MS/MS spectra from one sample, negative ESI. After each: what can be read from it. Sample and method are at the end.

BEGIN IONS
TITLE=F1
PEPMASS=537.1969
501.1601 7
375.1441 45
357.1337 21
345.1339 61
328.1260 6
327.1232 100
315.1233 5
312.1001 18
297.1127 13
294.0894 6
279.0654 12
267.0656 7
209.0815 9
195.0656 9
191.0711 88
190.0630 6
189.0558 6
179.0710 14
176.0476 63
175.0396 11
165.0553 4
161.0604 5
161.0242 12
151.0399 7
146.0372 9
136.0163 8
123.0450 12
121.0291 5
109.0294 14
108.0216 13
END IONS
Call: Precursor loses C6H10O5 to 375.1441, C6H12O6 to 357.1337. Peaks explained: 191.0711 C11H11O3-, 179.0710 C10H11O3-, 109.0294 C6H5O2-. Ion formula C26H33O12-; adduct and structure open. Energy setting: 27.5.

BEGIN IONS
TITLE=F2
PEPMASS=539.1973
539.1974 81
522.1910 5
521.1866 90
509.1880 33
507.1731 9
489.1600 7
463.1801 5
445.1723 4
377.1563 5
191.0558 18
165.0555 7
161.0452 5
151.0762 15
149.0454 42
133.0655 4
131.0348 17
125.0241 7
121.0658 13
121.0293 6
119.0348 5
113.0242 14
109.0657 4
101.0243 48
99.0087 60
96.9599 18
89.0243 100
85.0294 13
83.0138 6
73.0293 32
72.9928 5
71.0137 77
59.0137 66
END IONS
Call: Precursor loses H2O to 521.1866, CH2O to 509.1880. Fragments with one fitting formula: 101.0243 C4H5O3-, 99.0087 C4H3O3-, 89.0243 C3H5O3-, 71.0137 C3H3O2-, 59.0137 C2H3O2-. Often a marker: 89.0243 (lactate); isomers are possible. Tentative formulas, best first: C27H31N4O6S- 0.26. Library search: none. Energy setting: 27.5.

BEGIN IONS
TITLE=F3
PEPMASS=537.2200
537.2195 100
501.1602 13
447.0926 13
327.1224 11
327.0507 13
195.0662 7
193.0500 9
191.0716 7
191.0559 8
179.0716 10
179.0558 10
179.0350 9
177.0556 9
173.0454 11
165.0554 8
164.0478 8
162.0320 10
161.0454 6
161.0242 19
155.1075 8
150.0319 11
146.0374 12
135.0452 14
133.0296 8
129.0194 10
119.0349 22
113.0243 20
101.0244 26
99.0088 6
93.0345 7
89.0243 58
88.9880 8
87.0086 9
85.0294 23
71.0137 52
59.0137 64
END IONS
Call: Fragment formulas: 119.0349 C4H7O4-, 101.0244 C4H5O3-, 89.0243 C3H5O3-, 85.0294 C4H5O2-, 71.0137 C3H3O2-, 59.0137 C2H3O2-. C23H37O14-; most likely C22H36O12 as [M+HCOO]-. No structure assigned. Energy setting: 27.5.

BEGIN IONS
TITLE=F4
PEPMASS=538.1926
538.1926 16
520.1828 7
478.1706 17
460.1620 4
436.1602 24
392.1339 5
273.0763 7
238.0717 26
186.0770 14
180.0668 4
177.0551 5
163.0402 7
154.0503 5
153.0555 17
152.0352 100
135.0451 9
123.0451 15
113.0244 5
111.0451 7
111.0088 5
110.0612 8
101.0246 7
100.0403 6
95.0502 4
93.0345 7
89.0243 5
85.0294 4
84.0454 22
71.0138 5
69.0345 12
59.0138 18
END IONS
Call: Fragments: 238.0717 C11H12NO5-, 152.0352 C7H6NO3-, 84.0454 C4H6NO-, 59.0138 C2H3O2-. Best ion formula, uncertain: C25H32NO12-. Energy setting: 27.5.

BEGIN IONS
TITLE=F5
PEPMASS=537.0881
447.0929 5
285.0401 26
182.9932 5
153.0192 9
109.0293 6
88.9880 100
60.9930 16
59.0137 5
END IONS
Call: Best ion formula, uncertain: C23H21O15-. Energy setting: 27.5.

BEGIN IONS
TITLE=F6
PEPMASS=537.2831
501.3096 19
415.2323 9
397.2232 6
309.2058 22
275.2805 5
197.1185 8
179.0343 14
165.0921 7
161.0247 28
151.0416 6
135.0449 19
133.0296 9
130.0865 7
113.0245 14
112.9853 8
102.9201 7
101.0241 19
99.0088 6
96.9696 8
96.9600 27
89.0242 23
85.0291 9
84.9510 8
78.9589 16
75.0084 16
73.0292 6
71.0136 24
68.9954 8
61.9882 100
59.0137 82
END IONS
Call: Fragments with one fitting formula: 113.0245 C5H5O3-, 89.0242 C3H5O3-, 75.0084 C2H3O3-, 71.0136 C3H3O2-, 59.0137 C2H3O2-. Often a marker: 89.0242 (lactate); isomers are possible. Formula: undetermined. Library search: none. Energy setting: 27.5.

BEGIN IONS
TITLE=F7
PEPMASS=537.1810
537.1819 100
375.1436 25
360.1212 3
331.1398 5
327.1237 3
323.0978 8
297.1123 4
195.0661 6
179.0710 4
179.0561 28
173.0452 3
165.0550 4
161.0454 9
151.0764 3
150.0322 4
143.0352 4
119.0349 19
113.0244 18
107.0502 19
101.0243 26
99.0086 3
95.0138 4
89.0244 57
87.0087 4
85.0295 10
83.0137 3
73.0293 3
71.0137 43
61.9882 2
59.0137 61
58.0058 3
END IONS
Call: Peaks explained: 179.0561 C6H11O6-, 89.0244 C3H5O3-, 71.0137 C3H3O2-, 59.0137 C2H3O2-. Best ion formula, uncertain: C22H33O15-. Energy setting: 27.5.

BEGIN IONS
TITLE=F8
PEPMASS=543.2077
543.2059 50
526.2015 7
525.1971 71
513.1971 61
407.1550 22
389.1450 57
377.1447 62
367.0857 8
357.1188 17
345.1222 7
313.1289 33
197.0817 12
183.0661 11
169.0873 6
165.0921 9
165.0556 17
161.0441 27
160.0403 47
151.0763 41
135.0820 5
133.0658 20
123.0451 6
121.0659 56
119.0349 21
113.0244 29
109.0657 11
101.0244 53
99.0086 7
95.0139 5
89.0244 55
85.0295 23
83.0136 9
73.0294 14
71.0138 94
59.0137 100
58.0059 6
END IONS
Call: Precursor loses H2O to 525.1971, CH2O to 513.1971. Best ion formula, uncertain: C25H35O13-. Energy setting: 27.5.

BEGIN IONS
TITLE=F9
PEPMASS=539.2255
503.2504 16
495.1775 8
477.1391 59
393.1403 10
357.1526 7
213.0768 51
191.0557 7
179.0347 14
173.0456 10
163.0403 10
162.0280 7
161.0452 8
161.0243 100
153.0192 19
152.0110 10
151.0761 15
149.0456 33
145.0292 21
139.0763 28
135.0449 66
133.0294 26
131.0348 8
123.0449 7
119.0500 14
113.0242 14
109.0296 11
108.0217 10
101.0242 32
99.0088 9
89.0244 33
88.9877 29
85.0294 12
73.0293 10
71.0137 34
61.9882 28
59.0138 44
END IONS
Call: Precursor loses HCl to 503.2504. Fragments with one fitting formula: 113.0242 C5H5O3-, 101.0242 C4H5O3-, 89.0244 C3H5O3-, 71.0137 C3H3O2-, 59.0138 C2H3O2-. Often a marker: 89.0244 (lactate); isomers are possible. Formula: undetermined. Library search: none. Energy setting: 27.5.

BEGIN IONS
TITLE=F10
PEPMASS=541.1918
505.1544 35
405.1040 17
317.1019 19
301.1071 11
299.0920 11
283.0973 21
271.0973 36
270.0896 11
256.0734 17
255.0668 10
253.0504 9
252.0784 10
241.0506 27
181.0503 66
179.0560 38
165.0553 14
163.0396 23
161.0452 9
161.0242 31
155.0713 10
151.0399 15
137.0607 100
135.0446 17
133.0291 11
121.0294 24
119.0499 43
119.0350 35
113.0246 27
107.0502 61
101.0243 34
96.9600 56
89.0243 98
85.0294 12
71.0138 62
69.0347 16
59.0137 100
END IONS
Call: Fragments with one fitting formula: 107.0502 C7H7O-, 101.0243 C4H5O3-, 89.0243 C3H5O3-, 71.0138 C3H3O2-, 59.0137 C2H3O2-. Often a marker: 89.0243 (lactate); isomers are possible. Formula: undetermined. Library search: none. Energy setting: 27.5.

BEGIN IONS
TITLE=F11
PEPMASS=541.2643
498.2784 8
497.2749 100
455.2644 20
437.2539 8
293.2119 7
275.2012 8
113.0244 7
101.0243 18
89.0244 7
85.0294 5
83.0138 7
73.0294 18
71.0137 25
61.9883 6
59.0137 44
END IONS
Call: Precursor loses CO2 to 497.2749, C3H2O3 to 455.2644. Fragments: 101.0243 C4H5O3-, 71.0137 C3H3O2-, 59.0137 C2H3O2-. C27H41O11-; most likely C27H42O11 as [M-H]-. No structure assigned. Energy setting: 27.5.

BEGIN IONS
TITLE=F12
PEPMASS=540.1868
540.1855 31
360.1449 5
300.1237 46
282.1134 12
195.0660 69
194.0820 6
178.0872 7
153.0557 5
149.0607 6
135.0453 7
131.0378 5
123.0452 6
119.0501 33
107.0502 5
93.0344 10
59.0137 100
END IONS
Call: Fragments with one fitting formula: 123.0452 C7H7O2-, 119.0501 C8H7O-, 107.0502 C7H7O-, 93.0344 C6H5O-, 59.0137 C2H3O2-. Formula: undetermined. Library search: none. Energy setting: 27.5.

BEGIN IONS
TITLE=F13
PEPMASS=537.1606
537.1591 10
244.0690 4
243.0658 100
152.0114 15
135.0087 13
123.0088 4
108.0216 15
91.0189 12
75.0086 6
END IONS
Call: C25H29O13-; most likely C25H30O13 as [M-H]-. No structure assigned. Energy setting: 27.5.

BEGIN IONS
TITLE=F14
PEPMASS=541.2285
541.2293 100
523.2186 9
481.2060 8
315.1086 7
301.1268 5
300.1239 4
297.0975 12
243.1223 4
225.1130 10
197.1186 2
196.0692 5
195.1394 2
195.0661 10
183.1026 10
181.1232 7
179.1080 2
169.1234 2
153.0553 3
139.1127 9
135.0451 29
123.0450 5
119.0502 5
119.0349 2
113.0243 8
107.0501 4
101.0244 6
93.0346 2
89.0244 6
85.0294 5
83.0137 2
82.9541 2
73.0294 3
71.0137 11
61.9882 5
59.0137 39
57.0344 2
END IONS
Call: Precursor loses H2O to 523.2186. Fragment formulas: 225.1130 C12H17O4-, 195.0661 C10H11O4-, 183.1026 C10H15O3-, 135.0451 C8H7O2-, 71.0137 C3H3O2-, 59.0137 C2H3O2-. Best ion formula, uncertain: C26H37O12-. Energy setting: 27.5.

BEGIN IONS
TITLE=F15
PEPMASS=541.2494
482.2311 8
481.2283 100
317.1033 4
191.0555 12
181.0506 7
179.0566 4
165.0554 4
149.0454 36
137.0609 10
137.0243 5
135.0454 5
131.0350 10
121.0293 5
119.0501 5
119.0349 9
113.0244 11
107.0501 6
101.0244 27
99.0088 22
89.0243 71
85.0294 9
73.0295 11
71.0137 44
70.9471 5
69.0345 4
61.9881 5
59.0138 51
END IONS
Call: Precursor loses C2H4O2 to 481.2283. Assigned ions: 89.0243 C3H5O3-, 59.0138 C2H3O2-. C23H41O14-; most likely C21H38O12 as [M+CH3COO]-. No structure assigned. Energy setting: 27.5.

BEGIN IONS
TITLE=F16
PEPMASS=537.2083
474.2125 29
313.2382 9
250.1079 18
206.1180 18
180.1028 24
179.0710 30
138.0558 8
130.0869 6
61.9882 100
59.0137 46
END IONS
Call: Fragments with one fitting formula: 59.0137 C2H3O2-. Formula: undetermined. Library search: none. Energy setting: 27.5.

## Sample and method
Organism listed for the study: Osmanthus fragrans
Mass spectrometer: Q Exactive
Study: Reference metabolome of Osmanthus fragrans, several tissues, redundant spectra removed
